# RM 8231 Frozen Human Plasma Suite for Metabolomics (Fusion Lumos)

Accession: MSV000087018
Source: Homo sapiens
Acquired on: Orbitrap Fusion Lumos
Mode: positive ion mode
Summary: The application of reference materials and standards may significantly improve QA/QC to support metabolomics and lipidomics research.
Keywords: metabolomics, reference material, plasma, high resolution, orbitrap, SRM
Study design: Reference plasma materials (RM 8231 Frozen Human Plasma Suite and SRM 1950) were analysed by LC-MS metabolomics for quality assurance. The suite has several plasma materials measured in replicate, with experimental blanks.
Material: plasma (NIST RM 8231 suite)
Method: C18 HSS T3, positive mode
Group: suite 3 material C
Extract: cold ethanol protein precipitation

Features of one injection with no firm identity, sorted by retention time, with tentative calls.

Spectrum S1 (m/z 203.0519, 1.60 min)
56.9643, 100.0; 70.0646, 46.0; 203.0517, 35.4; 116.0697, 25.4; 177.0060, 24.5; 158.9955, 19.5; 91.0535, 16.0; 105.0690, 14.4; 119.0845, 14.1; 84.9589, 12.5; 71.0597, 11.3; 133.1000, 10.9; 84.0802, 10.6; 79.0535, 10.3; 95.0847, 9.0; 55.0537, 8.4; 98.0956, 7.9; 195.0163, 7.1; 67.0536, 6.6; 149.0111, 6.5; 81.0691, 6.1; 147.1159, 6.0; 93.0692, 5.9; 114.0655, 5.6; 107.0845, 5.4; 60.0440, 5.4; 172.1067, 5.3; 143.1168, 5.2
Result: Fragments with one fitting formula: 105.0690 C8H9+, 91.0535 C7H7+, 79.0535 C6H7+, 71.0597 C3H7N2+, 60.0440 C2H6NO+. Possible markers: 91.0535 (benzyl or tropylium).

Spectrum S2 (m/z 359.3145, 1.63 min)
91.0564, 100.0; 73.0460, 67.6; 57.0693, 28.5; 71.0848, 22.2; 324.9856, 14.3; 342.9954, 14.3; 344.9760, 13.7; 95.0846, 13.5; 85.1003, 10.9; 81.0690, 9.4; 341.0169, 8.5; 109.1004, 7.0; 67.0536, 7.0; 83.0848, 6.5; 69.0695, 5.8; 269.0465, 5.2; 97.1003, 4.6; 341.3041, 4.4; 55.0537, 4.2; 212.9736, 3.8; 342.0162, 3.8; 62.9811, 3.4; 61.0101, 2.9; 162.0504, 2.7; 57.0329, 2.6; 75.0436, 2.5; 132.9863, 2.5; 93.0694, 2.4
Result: Composition C21H43O4+; not identified further. Some main peaks are unassigned, so the spectrum may be mixed.

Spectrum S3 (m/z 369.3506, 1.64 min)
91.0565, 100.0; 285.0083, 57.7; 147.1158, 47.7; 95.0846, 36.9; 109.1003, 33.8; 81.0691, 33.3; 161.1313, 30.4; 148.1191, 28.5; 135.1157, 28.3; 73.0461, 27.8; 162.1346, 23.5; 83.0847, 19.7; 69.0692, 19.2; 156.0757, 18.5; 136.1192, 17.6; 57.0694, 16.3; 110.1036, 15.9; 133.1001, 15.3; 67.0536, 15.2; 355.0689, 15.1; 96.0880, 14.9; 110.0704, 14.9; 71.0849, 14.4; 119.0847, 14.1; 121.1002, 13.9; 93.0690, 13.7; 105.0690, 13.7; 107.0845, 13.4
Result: Composition C27H45+; not identified further. Class: Steroids and steroid derivatives. This scan alone may not settle the call. Confidence 0.98.
Structure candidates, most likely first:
Cholestan-3-One, CC(C)CCCC(C)C1CCC2C3CCC4CC(=O)CCC4(C)C3CCC12C as [M+H-H2O]+: 16%
5-beta-cholestan-3-beta,6-beta-diol, CC(C)CCCC(C)C1CCC2C3CC(O)C4CC(O)CCC4(C)C3CCC12C as [M+H-2H2O]+: 6%
5beta-cholestane-3alpha,7alpha-diol, CC(C)CCCC(C)C1CCC2C3C(O)CC4CC(O)CCC4(C)C3CCC12C as [M+H-2H2O]+: 6%
5alpha-Hydroxycholesterol, CC(C)CCCC(C)C1CCC2C3CCC4(O)CC(O)CCC4(C)C3CCC12C as [M+H-2H2O]+: 5%
CC(C)CCCC(C)C1CCC2C3CCC4CC(O)CC(O)C4(C)C3CCC12C as [M+H-2H2O]+: 5%
other: 62%

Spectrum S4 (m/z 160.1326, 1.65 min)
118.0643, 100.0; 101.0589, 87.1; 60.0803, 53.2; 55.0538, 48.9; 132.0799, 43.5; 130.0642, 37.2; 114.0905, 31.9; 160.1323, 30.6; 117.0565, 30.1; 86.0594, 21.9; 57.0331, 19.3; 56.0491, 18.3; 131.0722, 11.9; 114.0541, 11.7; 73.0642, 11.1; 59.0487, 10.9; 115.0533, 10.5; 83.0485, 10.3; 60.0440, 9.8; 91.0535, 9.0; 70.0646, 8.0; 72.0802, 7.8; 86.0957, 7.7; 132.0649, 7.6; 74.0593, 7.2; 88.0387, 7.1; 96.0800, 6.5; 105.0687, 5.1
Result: Precursor loses C2H6O to 114.0905, C3H9N to 101.0589. Tentative composition C8H18NO2+. Confidence 0.86.

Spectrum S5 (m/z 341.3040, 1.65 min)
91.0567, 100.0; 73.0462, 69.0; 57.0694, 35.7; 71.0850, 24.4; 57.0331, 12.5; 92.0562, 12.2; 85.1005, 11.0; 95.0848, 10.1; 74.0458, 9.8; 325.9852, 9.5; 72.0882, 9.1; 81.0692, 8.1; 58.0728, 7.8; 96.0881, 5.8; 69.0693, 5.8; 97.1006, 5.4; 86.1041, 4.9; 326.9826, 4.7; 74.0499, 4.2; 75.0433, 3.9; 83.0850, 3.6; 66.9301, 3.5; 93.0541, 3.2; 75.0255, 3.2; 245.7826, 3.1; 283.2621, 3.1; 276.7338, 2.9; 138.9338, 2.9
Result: Composition C21H41O3+; not identified further. This scan alone may not settle the call. Some main peaks are unassigned, so the spectrum may be mixed.

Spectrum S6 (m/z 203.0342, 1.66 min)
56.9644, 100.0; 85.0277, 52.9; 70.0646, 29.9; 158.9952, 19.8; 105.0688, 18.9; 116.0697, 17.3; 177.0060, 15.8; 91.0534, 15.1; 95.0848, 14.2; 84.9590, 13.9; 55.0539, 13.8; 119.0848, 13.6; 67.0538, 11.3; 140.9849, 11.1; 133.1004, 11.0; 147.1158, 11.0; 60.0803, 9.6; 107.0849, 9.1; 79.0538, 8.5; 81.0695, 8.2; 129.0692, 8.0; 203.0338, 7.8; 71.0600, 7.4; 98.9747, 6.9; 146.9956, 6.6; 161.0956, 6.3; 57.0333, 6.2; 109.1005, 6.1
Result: Fragments with one fitting formula: 71.0600 C3H7N2+, 70.0646 C4H8N+. Possible markers: 70.0646 (proline immonium).

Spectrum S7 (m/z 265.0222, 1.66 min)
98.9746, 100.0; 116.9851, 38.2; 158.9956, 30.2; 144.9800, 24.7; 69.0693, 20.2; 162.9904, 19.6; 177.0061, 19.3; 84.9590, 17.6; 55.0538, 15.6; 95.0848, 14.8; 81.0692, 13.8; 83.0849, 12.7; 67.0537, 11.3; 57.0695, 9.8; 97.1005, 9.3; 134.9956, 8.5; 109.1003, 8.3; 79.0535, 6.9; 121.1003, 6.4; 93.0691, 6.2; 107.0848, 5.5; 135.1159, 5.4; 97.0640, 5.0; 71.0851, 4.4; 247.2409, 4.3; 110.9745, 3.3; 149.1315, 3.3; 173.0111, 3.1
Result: Reads as calcium adduct ion (CaC7H13O8+). This scan alone may not settle the call. Confidence 0.90.

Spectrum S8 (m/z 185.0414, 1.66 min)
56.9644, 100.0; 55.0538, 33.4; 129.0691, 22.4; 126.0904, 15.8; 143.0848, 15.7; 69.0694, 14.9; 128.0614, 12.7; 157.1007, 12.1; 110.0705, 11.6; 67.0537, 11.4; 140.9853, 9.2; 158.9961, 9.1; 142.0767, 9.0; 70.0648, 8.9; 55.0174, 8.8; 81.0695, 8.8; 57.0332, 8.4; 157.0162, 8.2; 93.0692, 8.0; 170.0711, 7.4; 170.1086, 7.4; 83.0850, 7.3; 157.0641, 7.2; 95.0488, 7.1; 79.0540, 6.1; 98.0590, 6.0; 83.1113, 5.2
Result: Tentative composition C6H10NaO5+. Some main peaks are unassigned, so the spectrum may be mixed.
